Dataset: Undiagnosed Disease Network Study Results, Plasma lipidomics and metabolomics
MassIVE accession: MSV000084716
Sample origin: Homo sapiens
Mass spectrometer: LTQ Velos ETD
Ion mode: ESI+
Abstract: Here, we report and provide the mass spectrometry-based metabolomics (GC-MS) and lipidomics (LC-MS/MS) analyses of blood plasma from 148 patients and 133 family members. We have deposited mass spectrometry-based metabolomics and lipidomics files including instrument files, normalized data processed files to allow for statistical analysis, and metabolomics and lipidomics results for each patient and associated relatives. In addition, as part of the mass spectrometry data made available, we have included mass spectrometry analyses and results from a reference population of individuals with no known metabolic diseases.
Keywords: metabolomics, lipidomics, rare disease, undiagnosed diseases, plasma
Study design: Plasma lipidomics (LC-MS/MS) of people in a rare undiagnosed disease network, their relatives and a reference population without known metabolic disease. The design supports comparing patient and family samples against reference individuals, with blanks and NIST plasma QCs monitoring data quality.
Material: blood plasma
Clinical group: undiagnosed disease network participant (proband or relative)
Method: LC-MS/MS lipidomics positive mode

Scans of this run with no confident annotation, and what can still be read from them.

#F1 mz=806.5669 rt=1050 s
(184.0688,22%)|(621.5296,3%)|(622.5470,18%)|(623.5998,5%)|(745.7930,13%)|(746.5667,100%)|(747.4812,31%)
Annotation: Ion formula C46H81NO8P+; adduct and structure open.

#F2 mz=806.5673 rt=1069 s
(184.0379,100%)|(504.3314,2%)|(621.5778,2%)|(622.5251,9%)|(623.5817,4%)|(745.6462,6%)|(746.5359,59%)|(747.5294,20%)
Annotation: Tentative composition C46H81NO8P+. This scan alone may not settle the call.

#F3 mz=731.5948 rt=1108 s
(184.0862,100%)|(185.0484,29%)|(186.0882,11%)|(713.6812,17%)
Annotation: Tentatively the lipid SM 36:2;O2 (C41H81N2O6P, [M+H]+). The selected precursor is its M+2 isotope peak.

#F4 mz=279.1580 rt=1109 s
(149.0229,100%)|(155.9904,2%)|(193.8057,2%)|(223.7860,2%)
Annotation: Likely formula C16H22O4 ([M+H]+, ion C16H23O4+).
Candidates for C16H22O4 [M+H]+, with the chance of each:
- 27% Dibutyl phthalate, CCCCOC(=O)c1ccccc1C(=O)OCCCC
- 6% Diisobutyl phthalate, CC(C)COC(=O)c1ccccc1C(=O)OCC(C)C
- 5% Octyl hydrogen phthalate, CCCCCCCCOC(=O)c1ccccc1C(=O)O
- 62% other
Fragment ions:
- 149.0229 = C8H5O3+

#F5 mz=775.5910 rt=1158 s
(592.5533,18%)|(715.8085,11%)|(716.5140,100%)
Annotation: Tentative composition C42H84N2O8P+. This scan alone may not settle the call.

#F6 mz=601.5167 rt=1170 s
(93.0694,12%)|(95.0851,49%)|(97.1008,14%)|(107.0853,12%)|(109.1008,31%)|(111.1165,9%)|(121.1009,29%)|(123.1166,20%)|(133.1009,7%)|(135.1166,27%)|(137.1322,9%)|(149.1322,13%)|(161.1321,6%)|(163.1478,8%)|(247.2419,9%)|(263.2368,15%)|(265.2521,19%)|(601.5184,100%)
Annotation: Likely formula C39H70O5 ([M+H-H2O]+, ion C39H69O4+).
Fragment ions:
- 93.0694 = C7H9+
- 95.0851 = C7H11+
- 97.1008 = C7H13+
- 107.0853 = C8H11+
- 109.1008 = C8H13+
- 111.1165 = C8H15+
- 121.1009 = C9H13+
- 123.1166 = C9H15+
- 133.1009 = C10H13+
- 135.1166 = C10H15+
- 137.1322 = C10H17+
- 149.1322 = C11H17+
- 161.1321 = C12H17+
- 163.1478 = C12H19+
- 247.2419 = C18H31+
- 263.2368 = C18H31O+
- 265.2521 = C18H33O+
- 601.5184 = precursor

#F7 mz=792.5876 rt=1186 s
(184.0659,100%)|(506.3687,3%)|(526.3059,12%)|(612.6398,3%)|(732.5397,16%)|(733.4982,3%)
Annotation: Tentative composition C46H83NO7P+.

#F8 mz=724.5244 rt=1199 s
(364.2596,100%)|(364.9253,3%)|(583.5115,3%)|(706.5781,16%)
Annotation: Tentative composition C41H75NO7P+.
Fragment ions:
- 364.2596 = C18H39NO4P+
